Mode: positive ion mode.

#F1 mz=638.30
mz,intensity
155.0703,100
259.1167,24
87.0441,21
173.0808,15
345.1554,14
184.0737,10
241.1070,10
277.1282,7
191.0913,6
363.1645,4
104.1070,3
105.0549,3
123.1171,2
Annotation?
Fragments with one fitting formula: 155.0703 C8H11O3+, 87.0441 C4H7O2+. RT 8.8 min.

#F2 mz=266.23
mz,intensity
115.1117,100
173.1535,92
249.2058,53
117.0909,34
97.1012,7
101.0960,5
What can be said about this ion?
Unknown. RT 8.1 min.

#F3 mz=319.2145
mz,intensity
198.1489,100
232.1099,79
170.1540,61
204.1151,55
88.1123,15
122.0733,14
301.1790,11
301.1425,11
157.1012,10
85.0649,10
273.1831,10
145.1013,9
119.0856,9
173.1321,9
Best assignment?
Fragments with one fitting formula: 173.1321 C13H17+, 170.1540 C10H20NO+, 157.1012 C12H13+, 145.1013 C11H13+, 119.0856 C9H11+, 88.1123 C5H14N+, 85.0649 C5H9O+. RT 8.1 min.

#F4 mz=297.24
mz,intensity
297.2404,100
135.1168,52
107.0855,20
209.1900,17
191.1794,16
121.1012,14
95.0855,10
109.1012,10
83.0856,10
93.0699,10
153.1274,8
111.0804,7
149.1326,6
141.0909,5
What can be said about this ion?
Fragments with one fitting formula: 95.0855 C7H11+, 93.0699 C7H9+, 83.0856 C6H11+. RT 9.7 min.

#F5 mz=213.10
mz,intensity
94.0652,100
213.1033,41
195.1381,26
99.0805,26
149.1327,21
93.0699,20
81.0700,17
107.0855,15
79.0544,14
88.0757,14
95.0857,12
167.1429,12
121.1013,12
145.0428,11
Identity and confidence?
Fragments with one fitting formula: 121.1013 C9H13+, 107.0855 C8H11+, 95.0857 C7H11+, 94.0652 C6H8N+, 93.0699 C7H9+, 88.0757 C4H10NO+, 81.0700 C6H9+, 79.0544 C6H7+. RT 8.3 min.

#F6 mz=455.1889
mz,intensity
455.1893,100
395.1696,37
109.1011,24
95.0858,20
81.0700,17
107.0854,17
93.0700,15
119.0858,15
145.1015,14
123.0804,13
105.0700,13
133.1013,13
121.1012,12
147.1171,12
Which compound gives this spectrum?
Fragments with one fitting formula: 147.1171 C11H15+, 145.1015 C11H13+, 133.1013 C10H13+, 123.0804 C8H11O+, 121.1012 C9H13+, 119.0858 C9H11+, 109.1011 C8H13+, 107.0854 C8H11+, 105.0700 C8H9+, 95.0858 C7H11+, 93.0700 C7H9+, 81.0700 C6H9+. RT 9.9 min.

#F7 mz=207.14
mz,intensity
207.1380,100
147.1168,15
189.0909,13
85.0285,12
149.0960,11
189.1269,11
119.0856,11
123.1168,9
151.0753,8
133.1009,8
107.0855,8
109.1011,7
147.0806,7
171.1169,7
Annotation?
Fragments with one fitting formula: 119.0856 C9H11+, 85.0285 C4H5O2+. RT 8.4 min.

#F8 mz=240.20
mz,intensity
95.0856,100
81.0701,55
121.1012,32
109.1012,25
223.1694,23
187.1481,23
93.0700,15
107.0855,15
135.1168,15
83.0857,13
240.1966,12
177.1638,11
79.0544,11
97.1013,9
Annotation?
Not annotated. RT 8.5 min.

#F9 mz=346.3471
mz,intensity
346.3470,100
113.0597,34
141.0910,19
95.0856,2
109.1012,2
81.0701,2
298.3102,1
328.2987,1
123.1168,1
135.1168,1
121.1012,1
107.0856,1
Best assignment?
Fragments with one fitting formula: 141.0910 C8H13O2+, 113.0597 C6H9O2+, 95.0856 C7H11+. RT 10.2 min.

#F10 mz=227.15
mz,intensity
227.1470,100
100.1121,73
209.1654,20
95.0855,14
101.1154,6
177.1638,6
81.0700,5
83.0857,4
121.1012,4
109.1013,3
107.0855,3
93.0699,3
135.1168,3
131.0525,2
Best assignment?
Fragments with one fitting formula: 121.1012 C9H13+, 100.1121 C6H14N+, 95.0855 C7H11+. RT 8.5 min.

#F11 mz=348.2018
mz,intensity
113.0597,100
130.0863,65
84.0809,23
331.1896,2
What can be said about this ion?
Fragments with one fitting formula: 130.0863 C6H12NO2+, 113.0597 C6H9O2+, 84.0809 C5H10N+. RT 8.6 min.

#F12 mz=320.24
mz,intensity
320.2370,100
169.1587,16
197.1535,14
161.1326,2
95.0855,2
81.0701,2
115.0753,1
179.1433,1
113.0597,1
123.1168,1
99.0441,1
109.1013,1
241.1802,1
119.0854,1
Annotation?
Fragments with one fitting formula: 161.1326 C12H17+, 123.1168 C9H15+, 115.0753 C6H11O2+, 113.0597 C6H9O2+, 109.1013 C8H13+, 99.0441 C5H7O2+, 95.0855 C7H11+, 81.0701 C6H9+. RT 9.5 min.

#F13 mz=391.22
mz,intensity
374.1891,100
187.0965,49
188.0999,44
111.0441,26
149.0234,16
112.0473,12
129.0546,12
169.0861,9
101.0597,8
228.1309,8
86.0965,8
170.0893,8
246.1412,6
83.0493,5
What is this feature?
Fragments with one fitting formula: 129.0546 C6H9O3+, 111.0441 C6H7O2+, 101.0597 C5H9O2+, 86.0965 C5H12N+, 83.0493 C5H7O+. RT 9.1 min.

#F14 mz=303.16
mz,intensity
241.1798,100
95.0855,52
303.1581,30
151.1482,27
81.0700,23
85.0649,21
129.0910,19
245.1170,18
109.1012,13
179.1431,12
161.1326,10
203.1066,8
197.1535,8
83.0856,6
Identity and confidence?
Fragments with one fitting formula: 161.1326 C12H17+, 151.1482 C11H19+, 129.0910 C7H13O2+, 109.1012 C8H13+, 95.0855 C7H11+, 85.0649 C5H9O+, 83.0856 C6H11+, 81.0700 C6H9+. RT 8.8 min.

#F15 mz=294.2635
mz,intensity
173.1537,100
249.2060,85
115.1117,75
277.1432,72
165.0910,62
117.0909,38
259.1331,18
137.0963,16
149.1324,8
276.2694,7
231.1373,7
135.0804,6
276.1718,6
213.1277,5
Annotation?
No confident match or formula. RT 8.1 min.

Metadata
Source given for the study: environmental samples
Acquired on: Q Exactive
Preparation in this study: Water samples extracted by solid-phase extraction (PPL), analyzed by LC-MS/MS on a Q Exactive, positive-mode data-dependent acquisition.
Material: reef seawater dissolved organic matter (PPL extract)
Setting: coral reef, Moorea
Extract: solid-phase extraction (PPL)
Title: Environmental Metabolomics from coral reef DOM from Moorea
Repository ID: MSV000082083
